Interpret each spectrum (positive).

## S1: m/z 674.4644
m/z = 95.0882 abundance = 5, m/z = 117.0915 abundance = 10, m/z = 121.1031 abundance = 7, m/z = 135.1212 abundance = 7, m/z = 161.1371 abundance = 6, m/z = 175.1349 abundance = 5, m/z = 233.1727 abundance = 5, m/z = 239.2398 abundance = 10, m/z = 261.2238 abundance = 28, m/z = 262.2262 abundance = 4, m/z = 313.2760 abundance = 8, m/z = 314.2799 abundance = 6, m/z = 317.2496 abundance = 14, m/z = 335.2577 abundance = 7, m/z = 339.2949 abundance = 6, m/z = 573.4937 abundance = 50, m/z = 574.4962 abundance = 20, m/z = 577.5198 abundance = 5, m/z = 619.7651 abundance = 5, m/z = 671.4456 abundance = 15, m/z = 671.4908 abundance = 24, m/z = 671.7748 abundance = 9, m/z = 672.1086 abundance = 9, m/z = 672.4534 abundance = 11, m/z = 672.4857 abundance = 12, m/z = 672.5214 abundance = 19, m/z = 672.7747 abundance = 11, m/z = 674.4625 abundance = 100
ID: Ion formula probably C39H64NO8+. This spectrum alone may not be enough to confirm it. Elutes at 10.6 min.

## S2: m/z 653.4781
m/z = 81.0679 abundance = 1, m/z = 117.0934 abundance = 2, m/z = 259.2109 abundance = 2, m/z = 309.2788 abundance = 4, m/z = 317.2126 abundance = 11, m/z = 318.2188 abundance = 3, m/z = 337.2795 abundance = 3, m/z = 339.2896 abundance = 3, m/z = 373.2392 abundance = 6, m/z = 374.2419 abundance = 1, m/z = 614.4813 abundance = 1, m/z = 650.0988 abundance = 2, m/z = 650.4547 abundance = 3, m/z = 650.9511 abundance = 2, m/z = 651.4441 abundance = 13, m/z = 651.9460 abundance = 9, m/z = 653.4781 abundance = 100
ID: Ion formula probably C39H66NaO6+. This scan alone may not settle the call. Elutes at 10.6 min.

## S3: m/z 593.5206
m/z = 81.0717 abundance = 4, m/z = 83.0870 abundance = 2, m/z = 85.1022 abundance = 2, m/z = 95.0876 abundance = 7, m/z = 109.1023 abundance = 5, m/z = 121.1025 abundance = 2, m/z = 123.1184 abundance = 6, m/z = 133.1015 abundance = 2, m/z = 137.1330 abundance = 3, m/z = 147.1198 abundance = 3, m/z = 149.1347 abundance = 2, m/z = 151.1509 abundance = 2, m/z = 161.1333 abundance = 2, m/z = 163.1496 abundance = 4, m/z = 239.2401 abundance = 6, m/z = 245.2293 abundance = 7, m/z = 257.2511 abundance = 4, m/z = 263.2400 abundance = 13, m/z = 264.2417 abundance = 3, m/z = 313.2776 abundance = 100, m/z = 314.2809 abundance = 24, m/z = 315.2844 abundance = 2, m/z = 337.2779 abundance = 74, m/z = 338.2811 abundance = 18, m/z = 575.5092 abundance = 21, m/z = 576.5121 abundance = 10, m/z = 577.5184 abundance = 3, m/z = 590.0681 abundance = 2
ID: Losses from the precursor: H2O to 575.5092. By mass alone: 123.1184 C9H15+. Elutes at 10.6 min.

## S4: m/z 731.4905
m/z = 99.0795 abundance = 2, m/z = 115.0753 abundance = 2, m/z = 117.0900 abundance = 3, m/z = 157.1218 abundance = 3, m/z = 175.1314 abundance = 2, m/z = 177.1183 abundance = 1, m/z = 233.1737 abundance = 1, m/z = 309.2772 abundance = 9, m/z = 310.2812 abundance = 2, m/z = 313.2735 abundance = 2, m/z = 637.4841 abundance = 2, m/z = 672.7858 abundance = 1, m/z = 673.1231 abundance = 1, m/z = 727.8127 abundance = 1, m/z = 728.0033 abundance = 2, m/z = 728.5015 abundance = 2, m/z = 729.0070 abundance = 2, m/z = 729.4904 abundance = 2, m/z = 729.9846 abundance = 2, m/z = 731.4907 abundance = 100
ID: Tentative formulas, best first: C39H72O10P+ (52% of fragment height). Elutes at 11.0 min.

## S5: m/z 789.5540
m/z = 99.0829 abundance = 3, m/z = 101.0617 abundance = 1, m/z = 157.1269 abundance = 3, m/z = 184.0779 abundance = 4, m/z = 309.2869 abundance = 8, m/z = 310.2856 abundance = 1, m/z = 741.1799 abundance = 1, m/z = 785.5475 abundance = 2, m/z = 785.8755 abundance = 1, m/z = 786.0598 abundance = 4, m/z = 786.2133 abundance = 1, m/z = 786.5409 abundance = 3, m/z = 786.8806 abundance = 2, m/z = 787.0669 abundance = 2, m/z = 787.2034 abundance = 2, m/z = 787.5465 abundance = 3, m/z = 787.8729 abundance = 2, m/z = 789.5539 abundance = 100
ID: Ion formula probably C45H78N2O7P+. Another ion of the same compound would help confirm this. Elutes at 11.3 min.

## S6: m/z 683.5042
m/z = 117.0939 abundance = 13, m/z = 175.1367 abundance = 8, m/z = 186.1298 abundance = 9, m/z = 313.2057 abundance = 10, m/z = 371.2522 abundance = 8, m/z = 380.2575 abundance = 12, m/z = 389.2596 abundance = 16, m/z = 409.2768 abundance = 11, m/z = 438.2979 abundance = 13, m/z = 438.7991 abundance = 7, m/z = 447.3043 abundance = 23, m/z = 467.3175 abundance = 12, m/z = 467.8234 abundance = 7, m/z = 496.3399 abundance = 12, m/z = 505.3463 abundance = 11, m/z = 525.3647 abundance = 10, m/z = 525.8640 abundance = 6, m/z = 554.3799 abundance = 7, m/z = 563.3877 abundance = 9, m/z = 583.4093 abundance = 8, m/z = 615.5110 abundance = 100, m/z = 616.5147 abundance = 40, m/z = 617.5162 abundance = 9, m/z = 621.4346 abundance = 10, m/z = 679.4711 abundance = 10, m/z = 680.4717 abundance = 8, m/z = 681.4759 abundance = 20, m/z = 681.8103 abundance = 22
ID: Ion formula probably C39H72O7P+. Another ion of the same compound would help confirm this. Elutes at 12.0 min.

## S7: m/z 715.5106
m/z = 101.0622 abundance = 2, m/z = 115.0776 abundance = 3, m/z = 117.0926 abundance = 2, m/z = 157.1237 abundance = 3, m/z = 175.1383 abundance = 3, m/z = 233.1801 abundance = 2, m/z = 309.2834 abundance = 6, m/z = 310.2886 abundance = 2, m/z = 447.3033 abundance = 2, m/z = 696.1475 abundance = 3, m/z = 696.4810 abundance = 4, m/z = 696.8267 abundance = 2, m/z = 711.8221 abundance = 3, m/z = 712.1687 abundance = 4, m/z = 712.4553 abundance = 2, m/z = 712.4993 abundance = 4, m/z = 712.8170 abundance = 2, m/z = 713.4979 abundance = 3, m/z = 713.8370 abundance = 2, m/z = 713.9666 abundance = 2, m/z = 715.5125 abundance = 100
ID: By mass alone: 157.1237 C9H17O2+, 117.0926 C6H13O2+. Elutes at 12.1 min.

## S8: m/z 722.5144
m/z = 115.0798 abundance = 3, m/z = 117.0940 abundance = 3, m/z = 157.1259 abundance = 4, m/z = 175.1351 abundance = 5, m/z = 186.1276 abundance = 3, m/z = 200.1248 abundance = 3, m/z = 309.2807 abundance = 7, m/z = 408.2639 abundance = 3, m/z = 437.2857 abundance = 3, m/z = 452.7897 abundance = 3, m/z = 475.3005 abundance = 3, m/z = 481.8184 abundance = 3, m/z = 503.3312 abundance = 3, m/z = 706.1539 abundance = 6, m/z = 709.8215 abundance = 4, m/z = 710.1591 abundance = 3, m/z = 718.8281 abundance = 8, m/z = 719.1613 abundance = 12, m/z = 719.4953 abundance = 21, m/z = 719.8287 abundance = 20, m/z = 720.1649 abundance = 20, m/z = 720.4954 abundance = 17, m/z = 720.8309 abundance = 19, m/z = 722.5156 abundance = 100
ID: Composition C41H73NO7P+; not identified further. This scan alone may not settle the call. Elutes at 12.4 min.

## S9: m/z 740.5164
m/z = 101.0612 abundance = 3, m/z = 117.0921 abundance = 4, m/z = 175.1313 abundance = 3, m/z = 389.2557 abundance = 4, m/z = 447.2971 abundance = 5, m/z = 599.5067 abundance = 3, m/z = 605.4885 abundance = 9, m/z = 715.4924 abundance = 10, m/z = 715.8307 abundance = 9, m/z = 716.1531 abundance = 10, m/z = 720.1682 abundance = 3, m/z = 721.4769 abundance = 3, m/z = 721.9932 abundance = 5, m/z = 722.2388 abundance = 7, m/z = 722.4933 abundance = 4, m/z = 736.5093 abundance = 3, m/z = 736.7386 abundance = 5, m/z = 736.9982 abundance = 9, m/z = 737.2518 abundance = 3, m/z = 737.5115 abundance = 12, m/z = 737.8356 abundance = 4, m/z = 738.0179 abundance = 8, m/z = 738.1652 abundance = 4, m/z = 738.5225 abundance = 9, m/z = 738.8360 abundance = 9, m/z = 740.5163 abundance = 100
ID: By mass alone: 117.0921 C6H13O2+, 101.0612 C5H9O2+. Elutes at 12.5 min.

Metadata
Source given for the study: food metagenome
Mass spectrometer: maXis
Method: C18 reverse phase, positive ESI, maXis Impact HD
Extract: ethanol-water
Material: food
Title: GFOP - Food - Plate1-26;28
